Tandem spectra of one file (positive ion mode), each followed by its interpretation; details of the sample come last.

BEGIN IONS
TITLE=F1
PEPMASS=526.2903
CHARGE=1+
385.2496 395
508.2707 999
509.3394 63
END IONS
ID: Composition C27H45NO7P+; not identified further. A better scan would help confirm this. Some main peaks are unassigned, so the spectrum may be mixed. Elutes at 800 s.

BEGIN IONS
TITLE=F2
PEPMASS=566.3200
104.1065 519 C5H14NO+
146.9810 74 C2H5NaO4P+
507.2453 999 C25H41NaO7P+ (C3H9N lost)
566.3190 106 precursor
END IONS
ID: Probably LPC 20:4, C28H50NO7P, as [M+Na]+. Estimated probability 0.89. Elutes at 785 s.

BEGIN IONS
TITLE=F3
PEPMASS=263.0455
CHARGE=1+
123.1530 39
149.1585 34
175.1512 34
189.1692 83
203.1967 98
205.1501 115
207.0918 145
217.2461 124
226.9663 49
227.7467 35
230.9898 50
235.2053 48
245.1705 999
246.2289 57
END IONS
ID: Tentative composition C13H12O4P+. A better scan would help confirm this. Some main peaks are unassigned, so the spectrum may be mixed. Elutes at 698 s.

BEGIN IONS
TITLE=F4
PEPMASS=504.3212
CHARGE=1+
319.1083 61 C17H20O4P+ (C12H27N lost)
375.1701 999 C21H28O4P+ (C8H19N lost)
431.2322 677 C25H36O4P+ (C4H11N lost)
487.2948 161 C29H44O4P+ (NH3 lost)
END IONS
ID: Tentative composition C29H47NO4P+. Estimated probability 0.59. Elutes at 686 s.
Ranked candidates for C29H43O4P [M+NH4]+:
- CC(C)(C)c1cc2c(c(C(C)(C)C)c1)OP(=O)(O)Oc1c(cc(C(C)(C)C)cc1C(C)(C)C)C2: 0.39
- something else: 0.61

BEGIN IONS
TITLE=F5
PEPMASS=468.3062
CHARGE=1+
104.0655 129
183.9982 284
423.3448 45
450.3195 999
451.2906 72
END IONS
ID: Tentative composition C22H47NO7P+. A better scan would help confirm this. Some main peaks are unassigned, so the spectrum may be mixed. Elutes at 686 s.

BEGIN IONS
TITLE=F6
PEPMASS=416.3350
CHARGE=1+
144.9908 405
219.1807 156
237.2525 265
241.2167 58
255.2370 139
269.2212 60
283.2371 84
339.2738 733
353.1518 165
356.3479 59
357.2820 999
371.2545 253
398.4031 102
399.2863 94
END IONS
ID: Tentative composition C23H46NO5+. A better scan would help confirm this. Elutes at 679 s.

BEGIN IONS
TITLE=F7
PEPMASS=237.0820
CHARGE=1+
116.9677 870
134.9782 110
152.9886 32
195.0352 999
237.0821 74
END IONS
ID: Reads as calcium adduct ion (CaC8H21O3S+). Estimated probability 0.93. Elutes at 801 s.

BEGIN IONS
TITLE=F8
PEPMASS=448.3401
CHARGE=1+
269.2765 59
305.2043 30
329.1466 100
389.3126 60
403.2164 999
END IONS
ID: Tentative composition C27H46NO4+. Some main peaks are unassigned, so the spectrum may be mixed. Elutes at 803 s.

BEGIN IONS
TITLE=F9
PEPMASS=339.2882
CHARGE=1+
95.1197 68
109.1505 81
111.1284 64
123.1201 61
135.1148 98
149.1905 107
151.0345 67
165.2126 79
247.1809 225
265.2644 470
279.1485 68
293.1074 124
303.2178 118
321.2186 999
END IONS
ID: Composition C21H39O3+; not identified further. A better scan would help confirm this. Some main peaks are unassigned, so the spectrum may be mixed. Elutes at 762 s.

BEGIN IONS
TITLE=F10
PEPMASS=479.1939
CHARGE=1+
117.0096 999
127.0149 860 C2H8O4P+
147.0198 456 C5H8O3P+
159.0197 83 C6H8O3P+
165.0303 125 C5H10O4P+
179.0458 336 C6H12O4P+
195.0407 96 C6H12O5P+
209.0561 171 C7H14O5P+
211.0508 145 C10H12O3P+
227.0668 78
243.0169 182 C6H13O6P2+
273.0276 375 C7H15O7P2+
323.1760 57 C18H28O3P+ (C3H9O5P lost)
353.1865 87 C19H30O4P+ (C2H7O4P lost)
END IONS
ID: Ion C21H37O8P2+, likely [M+H]+ of C21H36O8P2; structure open. Estimated probability 0.80. Elutes at 752 s.
Ranked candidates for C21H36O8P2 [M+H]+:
- COP(=O)(OC)OCC1(CO)COP(Oc2ccc(C(C)(C)C)cc2C(C)(C)C)OC1 (in silico): 0.13
- something else: 0.87

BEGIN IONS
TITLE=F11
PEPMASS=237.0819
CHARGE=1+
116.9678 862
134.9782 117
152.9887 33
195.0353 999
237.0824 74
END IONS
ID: Reads as calcium adduct ion (CaC8H21O3S+). Estimated probability 0.93. Elutes at 739 s.

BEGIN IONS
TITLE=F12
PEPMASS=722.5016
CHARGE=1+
121.0642 192 C8H9O+
131.0695 126 C6H11O3+
133.0853 999 C6H13O3+
147.0798 133 C10H11O+
149.0955 94 C10H13O+
163.1110 48 C11H15O+
165.0901 171 C10H13O2+
177.1111 212 C8H17O4+
191.1051 55 C12H15O2+
209.1153 59 C12H17O3+
247.2042 580 C17H27O+
273.2204 73 C19H29O+
289.2504 42 C20H33O+
291.2303 845 C19H31O2+
END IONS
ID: Tentatively CCCCCCCCCc1ccc(OCCOCCOCCOCCOCCOCCOCCOCCOCCOCCOCCO)cc1 or a related isomer (C37H68O12, [M+NH4]+). Class: Phenol ethers. Estimated probability 0.53. Elutes at 774 s.
Ranked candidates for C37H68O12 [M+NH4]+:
- CCCCCCCCCc1ccc(OCCOCCOCCOCCOCCOCCOCCOCCOCCOCCOCCO)cc1: 0.28
- CCCCCCC(C)(C)c1ccc(OCCOCCOCCOCCOCCOCCOCCOCCOCCOCCOCCO)cc1: 0.05
- CCC(C)CCC(CC)c1ccc(OCCOCCOCCOCCOCCOCCOCCOCCOCCOCCOCCO)cc1: 0.05
- CCCCCC(C)(CC)c1ccc(OCCOCCOCCOCCOCCOCCOCCOCCOCCOCCOCCO)cc1: 0.04
- something else: 0.58

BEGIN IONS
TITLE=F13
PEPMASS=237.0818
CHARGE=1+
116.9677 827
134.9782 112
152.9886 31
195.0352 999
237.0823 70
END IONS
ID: Reads as calcium adduct ion (CaC8H21O3S+). Estimated probability 0.93. Elutes at 675 s.

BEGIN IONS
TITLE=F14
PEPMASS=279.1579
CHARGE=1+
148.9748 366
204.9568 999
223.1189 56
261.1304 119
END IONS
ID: Composition C16H23O4+; not identified further. A better scan would help confirm this. Some main peaks are unassigned, so the spectrum may be mixed. Elutes at 667 s.

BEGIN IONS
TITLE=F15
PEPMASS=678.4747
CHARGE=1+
121.0641 197 C8H9O+
131.0695 71 C6H11O3+
133.0852 999 C6H13O3+
147.0795 143 C10H11O+
149.0951 63 C10H13O+
163.1109 52 C11H15O+
165.0901 222 C10H13O2+
177.1111 219 C8H17O4+
191.1051 54 C12H15O2+
209.1164 88 C12H17O3+
247.2042 541 C17H27O+
273.2199 83 C19H29O+
291.2303 785 C19H31O2+
335.2553 49 C21H35O3+
END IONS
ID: Tentatively CCCCCCCCCc1ccc(OCCOCCOCCOCCOCCOCCOCCOCCOCCOCCO)cc1 or a related isomer (C35H64O11, [M+NH4]+). Class: Phenol ethers. Estimated probability 0.53. Elutes at 783 s.
Ranked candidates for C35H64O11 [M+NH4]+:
- CCCCCCCCCc1ccc(OCCOCCOCCOCCOCCOCCOCCOCCOCCOCCO)cc1: 0.19
- CC(C)CC(C)CC(C)c1ccc(OCCOCCOCCOCCOCCOCCOCCOCCOCCOCCO)cc1: 0.06
- CCC(C)CCC(CC)c1ccc(OCCOCCOCCOCCOCCOCCOCCOCCOCCOCCO)cc1: 0.06
- CCCCCCC(C)(C)c1ccc(OCCOCCOCCOCCOCCOCCOCCOCCOCCOCCO)cc1: 0.04
- CC(C)CCCCCCc1ccc(OCCOCCOCCOCCOCCOCCOCCOCCOCCOCCO)cc1: 0.03
- something else: 0.62

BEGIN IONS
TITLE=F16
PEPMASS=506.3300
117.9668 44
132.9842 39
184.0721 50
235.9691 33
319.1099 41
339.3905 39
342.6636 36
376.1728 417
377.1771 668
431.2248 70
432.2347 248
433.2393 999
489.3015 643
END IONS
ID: Unknown. Elutes at 708 s.

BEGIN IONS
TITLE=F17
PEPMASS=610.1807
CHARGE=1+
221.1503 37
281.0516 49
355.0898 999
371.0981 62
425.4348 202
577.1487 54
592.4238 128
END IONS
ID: Likely siloxane background ion. A better scan would help confirm this. Estimated probability 0.93. Elutes at 785 s.

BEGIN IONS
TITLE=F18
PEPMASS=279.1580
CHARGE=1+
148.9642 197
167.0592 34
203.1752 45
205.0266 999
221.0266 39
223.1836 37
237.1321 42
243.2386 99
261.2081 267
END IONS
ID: Composition C16H23O4+; not identified further. A better scan would help confirm this. Some main peaks are unassigned, so the spectrum may be mixed. Elutes at 795 s.

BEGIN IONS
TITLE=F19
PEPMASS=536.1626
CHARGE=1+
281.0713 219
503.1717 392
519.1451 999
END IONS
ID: Likely siloxane background ion. A better scan would help confirm this. Estimated probability 0.93. Elutes at 772 s.

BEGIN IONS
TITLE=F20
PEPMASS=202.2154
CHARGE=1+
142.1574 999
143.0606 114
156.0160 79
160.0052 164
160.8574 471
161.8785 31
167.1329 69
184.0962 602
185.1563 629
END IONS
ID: Tentative composition C12H28NO+. Some main peaks are unassigned, so the spectrum may be mixed. Elutes at 661 s.

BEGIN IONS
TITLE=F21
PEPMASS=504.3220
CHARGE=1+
95.0855 58 C7H11+
100.1117 124
104.1068 108
133.1003 46 C10H13+
146.9811 93
184.0715 50
204.1825 49
299.2552 59
361.2734 77
363.2789 406
375.1701 999 C21H28O4P+ (C8H19N lost)
431.2322 665 C25H36O4P+ (C4H11N lost)
444.2553 90
487.2945 168 C29H44O4P+ (NH3 lost)
END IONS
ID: Tentative composition C29H47NO4P+. Estimated probability 0.67. Elutes at 750 s.
Ranked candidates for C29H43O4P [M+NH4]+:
- CC(C)(C)c1cc2c(c(C(C)(C)C)c1)OP(=O)(O)Oc1c(cc(C(C)(C)C)cc1C(C)(C)C)C2: 0.28
- COP1(=O)Oc2c(cc(C(C)(C)C)cc2C(C)(C)C)-c2cc(C(C)(C)C)cc(C(C)(C)C)c2O1: 0.04
- something else: 0.68

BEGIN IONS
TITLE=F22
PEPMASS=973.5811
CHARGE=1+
262.9742 41
319.0410 93
375.1403 554
431.2245 484
487.2995 999 C36H39O+
END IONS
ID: Tentative composition C58H87O8P2+. A better scan would help confirm this. Estimated probability 0.82. Elutes at 713 s.
Ranked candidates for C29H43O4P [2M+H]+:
- CC(C)(C)c1cc2c(c(C(C)(C)C)c1)OP(=O)(O)Oc1c(cc(C(C)(C)C)cc1C(C)(C)C)C2: 0.30
- something else: 0.70

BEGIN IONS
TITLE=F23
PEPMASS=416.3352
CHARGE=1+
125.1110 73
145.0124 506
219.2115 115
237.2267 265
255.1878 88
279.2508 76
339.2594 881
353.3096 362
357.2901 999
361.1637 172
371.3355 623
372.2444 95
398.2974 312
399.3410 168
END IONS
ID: Tentative composition C23H46NO5+. A better scan would help confirm this. Elutes at 743 s.

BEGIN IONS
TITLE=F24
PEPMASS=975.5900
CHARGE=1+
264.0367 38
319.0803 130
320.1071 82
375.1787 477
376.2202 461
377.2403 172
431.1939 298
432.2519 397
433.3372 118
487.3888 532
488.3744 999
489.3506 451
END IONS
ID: Tentative composition C58H87O8P2+. What was isolated is the M+2 isotope of that ion. Estimated probability 0.60. Elutes at 717 s.

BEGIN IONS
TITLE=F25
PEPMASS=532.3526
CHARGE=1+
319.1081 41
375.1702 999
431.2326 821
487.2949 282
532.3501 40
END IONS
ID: Losses from the precursor: C2H7N to 487.2949. Ranked ion formulas (unconfirmed): C31H51NO4P+ 0.28. Elutes at 804 s.

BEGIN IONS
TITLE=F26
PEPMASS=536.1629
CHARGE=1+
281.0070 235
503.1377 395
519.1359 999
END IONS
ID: Likely siloxane background ion. A better scan would help confirm this. Estimated probability 0.93. Elutes at 672 s.

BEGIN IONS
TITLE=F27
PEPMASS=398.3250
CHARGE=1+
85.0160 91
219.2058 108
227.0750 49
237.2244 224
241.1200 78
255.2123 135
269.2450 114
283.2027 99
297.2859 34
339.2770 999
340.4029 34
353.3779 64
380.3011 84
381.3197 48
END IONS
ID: Ranked ion formulas (unconfirmed): C23H44NO4+ 0.10. Elutes at 750 s.

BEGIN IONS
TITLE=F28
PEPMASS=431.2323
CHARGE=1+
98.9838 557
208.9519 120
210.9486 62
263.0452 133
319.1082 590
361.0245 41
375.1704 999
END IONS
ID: Losses from the precursor: C4H8 to 375.1704. Ranked ion formulas (unconfirmed): C25H36O4P+ 0.30. Elutes at 702 s.

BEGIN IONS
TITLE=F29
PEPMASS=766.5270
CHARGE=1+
93.0696 61 C7H9+
121.0643 301 C8H9O+
131.0700 56 C6H11O3+
133.0853 999 C6H13O3+
135.0799 98 C9H11O+
147.0796 251 C10H11O+
149.0955 164 C10H13O+
163.1113 98 C11H15O+
165.0904 188 C10H13O2+
177.1114 143 C8H17O4+
184.0707 59
247.2042 903 C17H27O+
273.2203 68 C19H29O+
291.2305 584 C19H31O2+
END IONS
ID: Tentatively CCCCCCCCCc1ccc(OCCOCCOCCOCCOCCOCCOCCOCCOCCOCCOCCOCCO)cc1 or a related isomer (C39H72O13, [M+NH4]+). Class: Phenol ethers. Estimated probability 0.52. Elutes at 769 s.
Ranked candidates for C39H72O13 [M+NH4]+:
- CCCCCCCCCc1ccc(OCCOCCOCCOCCOCCOCCOCCOCCOCCOCCOCCOCCO)cc1: 0.28
- CCC(C)CCC(CC)c1ccc(OCCOCCOCCOCCOCCOCCOCCOCCOCCOCCOCCOCCO)cc1: 0.04
- CCCCCCC(C)(C)c1ccc(OCCOCCOCCOCCOCCOCCOCCOCCOCCOCCOCCOCCO)cc1: 0.03
- something else: 0.65

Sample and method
Sample origin: Mus musculus
Instrument: LTQ Orbitrap Velos
Preparation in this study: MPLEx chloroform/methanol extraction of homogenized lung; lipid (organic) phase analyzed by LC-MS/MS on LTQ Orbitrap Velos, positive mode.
Method: lipidomics LC-MS/MS positive mode, LTQ Orbitrap Velos
Treatment: mock infection (PBS)
Time: 1 days
Material: lung
Study: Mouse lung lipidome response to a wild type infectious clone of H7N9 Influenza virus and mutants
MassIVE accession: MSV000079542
